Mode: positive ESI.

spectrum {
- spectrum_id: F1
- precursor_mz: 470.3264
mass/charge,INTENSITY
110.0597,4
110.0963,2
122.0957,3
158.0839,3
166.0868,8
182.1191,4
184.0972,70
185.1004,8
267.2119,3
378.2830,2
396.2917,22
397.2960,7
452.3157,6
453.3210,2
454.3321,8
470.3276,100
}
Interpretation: Best ion formula, uncertain: C29H44NO4+. Estimated probability 0.61. RT 313 s.
Fragment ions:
- 110.0597 C6H8NO+
- 166.0868 C9H12NO2+
- 184.0972 C9H14NO3+
- 267.2119 C20H27+
- 396.2917 C26H38NO2+ (loss of C3H6O2)
- 452.3157 C29H42NO3+ (loss of H2O)
- 470.3276 C29H44NO4+ (precursor)

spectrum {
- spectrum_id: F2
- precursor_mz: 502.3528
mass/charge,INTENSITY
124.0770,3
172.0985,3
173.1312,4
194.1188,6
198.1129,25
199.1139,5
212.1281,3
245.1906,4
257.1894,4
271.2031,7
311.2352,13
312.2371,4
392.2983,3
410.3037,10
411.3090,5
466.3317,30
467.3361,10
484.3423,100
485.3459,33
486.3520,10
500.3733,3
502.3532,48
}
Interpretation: C30H48NO5+; most likely C30H47NO5 as [M+H]+. No structure assigned. Estimated probability 0.73. RT 344 s.
Fragment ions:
- 194.1188 C11H16NO2+
- 198.1129 C10H16NO3+
- 466.3317 C30H44NO3+ (loss of 2 H2O)
- 484.3423 C30H46NO4+ (loss of H2O)
- 502.3532 C30H48NO5+ (precursor)

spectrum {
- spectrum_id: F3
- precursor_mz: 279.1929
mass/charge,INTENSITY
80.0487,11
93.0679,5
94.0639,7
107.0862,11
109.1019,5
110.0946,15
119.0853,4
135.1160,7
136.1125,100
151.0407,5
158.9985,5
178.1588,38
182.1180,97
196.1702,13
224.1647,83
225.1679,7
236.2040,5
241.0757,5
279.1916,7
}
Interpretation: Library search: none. No confident formula. RT 256 s.

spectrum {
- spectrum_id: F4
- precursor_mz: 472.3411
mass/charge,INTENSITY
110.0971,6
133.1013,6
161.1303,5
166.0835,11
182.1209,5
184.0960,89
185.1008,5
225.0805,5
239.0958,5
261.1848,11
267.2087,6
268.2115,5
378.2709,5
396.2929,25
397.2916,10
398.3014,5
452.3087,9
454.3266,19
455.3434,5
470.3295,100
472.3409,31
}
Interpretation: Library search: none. No confident formula. Low-mass fragments fit 133.1013 C10H13+, 110.0971 C7H12N+. RT 309 s.

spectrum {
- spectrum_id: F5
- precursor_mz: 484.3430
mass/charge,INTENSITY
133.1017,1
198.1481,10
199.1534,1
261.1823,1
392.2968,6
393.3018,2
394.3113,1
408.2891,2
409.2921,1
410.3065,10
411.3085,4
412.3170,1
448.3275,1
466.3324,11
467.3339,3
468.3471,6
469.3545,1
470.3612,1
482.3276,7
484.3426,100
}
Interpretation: Best ion formula, uncertain: C30H46NO4+. A better scan would help confirm this. Estimated probability 0.88. RT 322 s.
Fragment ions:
- 133.1017 C10H13+
- 198.1481 C11H20NO2+
- 392.2968 C27H38NO+ (loss of C3H8O3)
- 394.3113 C27H40NO+ (loss of C3H6O3)
- 408.2891 C27H38NO2+ (loss of C3H8O2)
- 410.3065 C27H40NO2+ (loss of C3H6O2)
- 466.3324 C30H44NO3+ (loss of H2O)
- 484.3426 C30H46NO4+ (precursor)

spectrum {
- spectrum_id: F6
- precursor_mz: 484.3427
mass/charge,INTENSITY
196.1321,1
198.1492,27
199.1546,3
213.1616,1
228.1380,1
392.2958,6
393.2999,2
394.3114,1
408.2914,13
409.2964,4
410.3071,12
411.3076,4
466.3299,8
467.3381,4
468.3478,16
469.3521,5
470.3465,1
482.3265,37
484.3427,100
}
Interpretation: Best ion formula, uncertain: C30H46NO4+. A better scan would help confirm this. Estimated probability 0.84. RT 323 s.
Fragment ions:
- 198.1492 C11H20NO2+
- 392.2958 C27H38NO+ (loss of C3H8O3)
- 408.2914 C27H38NO2+ (loss of C3H8O2)
- 410.3071 C27H40NO2+ (loss of C3H6O2)
- 466.3299 C30H44NO3+ (loss of H2O)
- 467.3381 C30H45NO3+•
- 484.3427 C30H46NO4+ (precursor)

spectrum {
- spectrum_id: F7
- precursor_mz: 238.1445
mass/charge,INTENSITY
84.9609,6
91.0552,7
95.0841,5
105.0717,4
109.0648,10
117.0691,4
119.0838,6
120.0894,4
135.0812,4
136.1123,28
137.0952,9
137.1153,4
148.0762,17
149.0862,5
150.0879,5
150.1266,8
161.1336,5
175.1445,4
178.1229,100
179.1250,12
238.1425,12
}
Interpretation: C13H20NO3+; most likely C13H19NO3 as [M+H]+. No structure assigned. A better scan would help confirm this. Estimated probability 0.79. RT 332 s.
Fragment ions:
- 91.0552 C7H7+ (loss of C6H13NO3)
- 109.0648 C7H9O+ (loss of C6H11NO2)
- 117.0691 C9H9+ (loss of C4H11NO3)
- 136.1123 C9H14N+ (loss of C4H6O3)
- 148.0762 C9H10NO+ (loss of C4H10O2)
- 161.1336 C12H17+ (loss of CH3NO3)
- 178.1229 C11H16NO+ (loss of C2H4O2)
- 238.1425 C13H20NO3+ (precursor)

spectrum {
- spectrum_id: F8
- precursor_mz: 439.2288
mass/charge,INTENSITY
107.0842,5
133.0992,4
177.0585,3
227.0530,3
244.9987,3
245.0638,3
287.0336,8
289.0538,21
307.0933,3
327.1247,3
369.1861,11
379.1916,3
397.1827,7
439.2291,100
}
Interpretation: Best ion formula, uncertain: C21H36NaO8+. A better scan would help confirm this. RT 268 s.

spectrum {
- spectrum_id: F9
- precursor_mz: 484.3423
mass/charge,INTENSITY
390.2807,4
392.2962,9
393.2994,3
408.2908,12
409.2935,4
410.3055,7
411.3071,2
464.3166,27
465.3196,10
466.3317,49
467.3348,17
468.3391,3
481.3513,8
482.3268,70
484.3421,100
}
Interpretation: Composition C30H46NO4+; not identified further. RT 329 s.

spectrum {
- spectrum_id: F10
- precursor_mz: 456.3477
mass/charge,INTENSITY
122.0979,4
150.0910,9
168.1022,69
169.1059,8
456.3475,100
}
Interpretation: Best ion formula, uncertain: C29H46NO3+. Estimated probability 0.51. RT 315 s.
Fragment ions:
- 150.0910 C9H12NO+
- 168.1022 C9H14NO2+
- 456.3475 C29H46NO3+ (precursor)

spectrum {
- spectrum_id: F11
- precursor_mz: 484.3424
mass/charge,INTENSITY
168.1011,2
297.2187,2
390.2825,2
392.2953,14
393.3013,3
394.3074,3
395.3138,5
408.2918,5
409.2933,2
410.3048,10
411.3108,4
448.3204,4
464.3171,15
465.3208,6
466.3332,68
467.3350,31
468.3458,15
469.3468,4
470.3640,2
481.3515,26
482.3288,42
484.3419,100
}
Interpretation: C30H46NO4+; most likely C30H45NO4 as [M+H]+. No structure assigned. RT 331 s.

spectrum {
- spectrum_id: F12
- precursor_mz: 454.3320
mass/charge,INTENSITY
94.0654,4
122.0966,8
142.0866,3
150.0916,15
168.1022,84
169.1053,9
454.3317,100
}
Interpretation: Best ion formula, uncertain: C29H44NO3+. Estimated probability 0.68. RT 329 s.
Fragment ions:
- 94.0654 C6H8N+
- 122.0966 C8H12N+
- 150.0916 C9H12NO+
- 168.1022 C9H14NO2+
- 454.3317 C29H44NO3+ (precursor)

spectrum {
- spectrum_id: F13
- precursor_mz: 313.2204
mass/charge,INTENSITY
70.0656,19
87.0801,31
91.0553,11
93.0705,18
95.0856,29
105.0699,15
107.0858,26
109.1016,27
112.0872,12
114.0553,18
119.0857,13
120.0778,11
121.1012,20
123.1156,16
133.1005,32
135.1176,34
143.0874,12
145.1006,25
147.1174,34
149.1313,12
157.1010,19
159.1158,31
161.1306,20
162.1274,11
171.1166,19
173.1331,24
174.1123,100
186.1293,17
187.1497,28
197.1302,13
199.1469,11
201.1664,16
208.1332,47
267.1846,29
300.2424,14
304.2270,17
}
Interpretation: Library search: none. No confident formula. Low-mass fragments fit 135.1176 C10H15+, 121.1012 C9H13+, 109.1016 C8H13+, 107.0858 C8H11+, 105.0699 C8H9+, 95.0856 C7H11+, 93.0705 C7H9+, 70.0656 C4H8N+. Commonly read as 70.0656 (proline immonium), though other structures fit. RT 325 s.

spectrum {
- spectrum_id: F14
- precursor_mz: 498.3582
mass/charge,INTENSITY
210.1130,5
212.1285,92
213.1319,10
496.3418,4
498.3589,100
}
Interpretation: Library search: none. Ranked ion formulas (unconfirmed): C31H48NO4+ (score 0.85, explains 78%). Under C31H48NO4+: peaks explained: 212.1285 C11H18NO3+, 210.1130 C11H16NO3+. RT 318 s.

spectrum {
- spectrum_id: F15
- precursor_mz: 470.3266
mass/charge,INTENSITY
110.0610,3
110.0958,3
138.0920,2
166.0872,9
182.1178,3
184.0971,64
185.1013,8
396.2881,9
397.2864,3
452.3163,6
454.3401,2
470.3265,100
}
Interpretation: Best ion formula, uncertain: C29H44NO4+. Estimated probability 0.61. RT 315 s.
Fragment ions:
- 110.0610 C6H8NO+
- 110.0958 C7H12N+
- 166.0872 C9H12NO2+
- 182.1178 C10H16NO2+
- 184.0971 C9H14NO3+
- 452.3163 C29H42NO3+ (loss of H2O)
- 470.3265 C29H44NO4+ (precursor)

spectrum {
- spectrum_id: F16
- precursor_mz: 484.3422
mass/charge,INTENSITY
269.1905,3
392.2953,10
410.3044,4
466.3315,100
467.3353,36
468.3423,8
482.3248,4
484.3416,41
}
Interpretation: C30H46NO4+; most likely C30H45NO4 as [M+H]+. No structure assigned. Estimated probability 0.79. RT 334 s.
Fragment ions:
- 392.2953 C27H38NO+ (loss of C3H8O3)
- 466.3315 C30H44NO3+ (loss of H2O)
- 484.3416 C30H46NO4+ (precursor)

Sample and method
Organism listed for the study: Acinonyx jubatus
Acquired on: maXis
Method: C18 positive ESI maXis
Dataset: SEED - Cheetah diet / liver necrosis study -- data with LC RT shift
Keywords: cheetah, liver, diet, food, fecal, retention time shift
